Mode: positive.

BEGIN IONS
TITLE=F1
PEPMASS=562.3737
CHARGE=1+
104.106 100 C5H14NO+
562.372 66 C32H52NO7+ precursor
132.101 29 C6H14NO2+
105.110 6
86.096 3
END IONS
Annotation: Tentatively LDGCC 22:6, CCC=CCC=CCC=CCC=CCC=CCC=CCCC(=O)OCC(O)COC(OCC[N+](C)(C)C)C(=O)[O-] or a related isomer (C32H51NO7, [M+H]+). (p = 0.66). It comes off at 536 s.
Structure candidates for C32H51NO7 [M+H]+, most likely first: LDGCC 22:6, CCC=CCC=CCC=CCC=CCC=CCC=CCCC(=O)OCC(O)COC(OCC[N+](C)(C)C)C(=O)[O-], p=0.66; CCC=CCC=CCC=CCC=CCC=CCC=CCCC(=O)OC(CO)COC(OCC[N+](C)(C)C)C(=O)[O-] (in silico), p=0.03; none of these, p=0.31

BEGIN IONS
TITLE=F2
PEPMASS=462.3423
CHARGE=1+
462.342 100 C24H48NO7+ precursor
104.107 51 C5H14NO+
132.102 14 C6H14NO2+
105.110 3
86.096 1
END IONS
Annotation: Tentatively LDGCC 14:0, CCCCCCCCCCCCCC(=O)OCC(O)COC(OCC[N+](C)(C)C)C(=O)[O-] or a related isomer (C24H47NO7, [M+H]+). (p = 0.63). It comes off at 519 s.
Structure candidates for C24H47NO7 [M+H]+, most likely first: LDGCC 14:0, CCCCCCCCCCCCCC(=O)OCC(O)COC(OCC[N+](C)(C)C)C(=O)[O-], p=0.63; none of these, p=0.37

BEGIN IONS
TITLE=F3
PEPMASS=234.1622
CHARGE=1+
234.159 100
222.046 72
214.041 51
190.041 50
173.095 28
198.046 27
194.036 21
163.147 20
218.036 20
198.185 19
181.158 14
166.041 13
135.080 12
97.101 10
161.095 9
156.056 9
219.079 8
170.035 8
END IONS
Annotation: Ion formula probably C12H25ClNO+. This scan alone may not settle the call. It comes off at 524 s.

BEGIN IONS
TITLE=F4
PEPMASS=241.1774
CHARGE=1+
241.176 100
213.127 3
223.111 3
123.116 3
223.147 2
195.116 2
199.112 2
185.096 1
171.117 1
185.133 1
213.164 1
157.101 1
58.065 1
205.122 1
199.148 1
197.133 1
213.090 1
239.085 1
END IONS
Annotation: The ion is C12H26NaO3+. This ion alone may not settle the call. It comes off at 537 s.

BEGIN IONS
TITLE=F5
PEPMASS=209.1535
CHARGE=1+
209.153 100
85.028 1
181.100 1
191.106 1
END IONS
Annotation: Ion formula probably C13H21O2+. It comes off at 533 s.

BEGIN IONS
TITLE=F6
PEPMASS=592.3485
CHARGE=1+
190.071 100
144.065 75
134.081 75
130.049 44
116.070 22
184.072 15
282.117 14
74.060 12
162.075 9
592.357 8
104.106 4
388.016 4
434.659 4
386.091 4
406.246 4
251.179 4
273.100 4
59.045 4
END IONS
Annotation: Candidate ion formulas, none certain: C32H50NO9+, score 0.74. Assuming C32H50NO9+: fragment formulas: 282.117 C10H20NO8+, 251.179 C19H23+, 190.071 C7H12NO5+, 162.075 C6H12NO4+. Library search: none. It comes off at 541 s.

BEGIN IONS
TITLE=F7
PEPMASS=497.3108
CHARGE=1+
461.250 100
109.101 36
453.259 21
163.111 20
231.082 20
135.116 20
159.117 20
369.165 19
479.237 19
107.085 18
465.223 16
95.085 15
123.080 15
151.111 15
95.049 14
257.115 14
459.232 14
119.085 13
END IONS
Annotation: Ion formula probably C27H45O8+. It comes off at 517 s.

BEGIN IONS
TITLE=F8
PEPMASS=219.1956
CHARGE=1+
89.059 100
101.096 34 C6H13O+
107.070 31 C4H11O3+
57.069 17 C4H9+
83.085 14 C6H11+
163.132 11 C8H19O3+ loss of C4H8
145.122 11 C8H17O2+ loss of C4H10O
201.127 10
55.054 9 C4H7+
163.112 8
177.126 8
201.163 8
173.132 7
159.117 7
177.090 7
175.147 7
135.116 6 C10H15+ loss of C2H12O3
161.132 6
END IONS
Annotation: Tentatively 1-[2-(2-butoxyethoxy)ethoxy]butane, CCCCOCCOCCOCCCC or a related isomer (C12H26O3, [M+H]+). (p = 0.50). It comes off at 535 s.

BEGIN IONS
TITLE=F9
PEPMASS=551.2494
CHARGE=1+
325.234 100 C17H34NaO4+
230.993 14 C6H8NaO6S+
341.051 12 C9H18NaO10S+
249.003 12 C6H10NaO7S+
149.020 7
115.036 6 C3H8NaO3+
515.256 4
104.107 3
212.984 3
367.247 3
END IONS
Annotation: Likely the lipid SQMG 14:0 (C23H44O11S, [M+Na]+). (p = 0.79). It comes off at 527 s.

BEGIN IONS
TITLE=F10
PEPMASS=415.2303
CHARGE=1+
415.229 100 C19H36NaO8+ precursor
275.109 15 C10H20NaO7+
357.224 2 C17H34NaO6+ loss of C2H2O2
276.113 1
END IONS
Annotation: Ion formula probably C19H36NaO8+. (p = 0.83). It comes off at 521 s.

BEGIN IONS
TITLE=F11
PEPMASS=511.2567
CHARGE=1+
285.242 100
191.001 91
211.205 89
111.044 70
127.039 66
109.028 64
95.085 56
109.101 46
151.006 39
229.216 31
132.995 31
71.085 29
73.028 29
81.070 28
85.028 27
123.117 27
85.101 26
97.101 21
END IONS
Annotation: Low-mass fragments fit 127.039 C6H7O3+, 123.117 C9H15+, 111.044 C6H7O2+, 109.101 C8H13+, 109.028 C6H5O2+, 97.101 C7H13+, 95.085 C7H11+, 85.101 C6H13+, 85.028 C4H5O2+, 81.070 C6H9+, 73.028 C3H5O2+, 71.085 C5H11+. No formula scored well. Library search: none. It comes off at 527 s.

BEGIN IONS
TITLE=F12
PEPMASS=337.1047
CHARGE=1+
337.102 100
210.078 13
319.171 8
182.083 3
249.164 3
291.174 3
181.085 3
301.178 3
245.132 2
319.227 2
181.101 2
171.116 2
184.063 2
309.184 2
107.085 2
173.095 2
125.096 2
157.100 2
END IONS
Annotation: Ion formula probably C18H18NaO5+. This scan alone may not settle the call. It comes off at 532 s.

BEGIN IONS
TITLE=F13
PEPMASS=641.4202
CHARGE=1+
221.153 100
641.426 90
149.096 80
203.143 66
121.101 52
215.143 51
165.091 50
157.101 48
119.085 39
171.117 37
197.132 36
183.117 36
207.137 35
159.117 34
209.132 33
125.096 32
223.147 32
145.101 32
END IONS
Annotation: Low-mass fragments fit 165.091 C10H13O2+, 159.117 C12H15+, 157.101 C12H13+, 149.096 C10H13O+, 145.101 C11H13+, 125.096 C8H13O+, 121.101 C9H13+, 119.085 C9H11+. No formula scored well. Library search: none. It comes off at 547 s.

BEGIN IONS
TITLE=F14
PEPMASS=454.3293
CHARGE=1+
104.106 100 C5H14NO+
184.073 22 C5H15NO4P+
454.332 16 C22H49NO6P+ precursor
125.000 4
86.096 3
211.190 3
210.186 3
436.248 2
END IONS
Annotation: Likely the lipid LPC O-14:0 (C22H48NO6P, [M+H]+). (p = 0.78). It comes off at 530 s.

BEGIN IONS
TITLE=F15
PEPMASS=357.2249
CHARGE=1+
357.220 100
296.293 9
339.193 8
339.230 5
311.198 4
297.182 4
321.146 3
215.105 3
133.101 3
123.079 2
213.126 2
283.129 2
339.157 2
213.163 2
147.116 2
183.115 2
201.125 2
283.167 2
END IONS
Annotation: Low-mass fragments fit 147.116 C11H15+, 133.101 C10H13+. No formula scored well. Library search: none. It comes off at 544 s.

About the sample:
Source given for the study: environmental samples
Mass spectrometer: LTQ Orbitrap Elite
Material: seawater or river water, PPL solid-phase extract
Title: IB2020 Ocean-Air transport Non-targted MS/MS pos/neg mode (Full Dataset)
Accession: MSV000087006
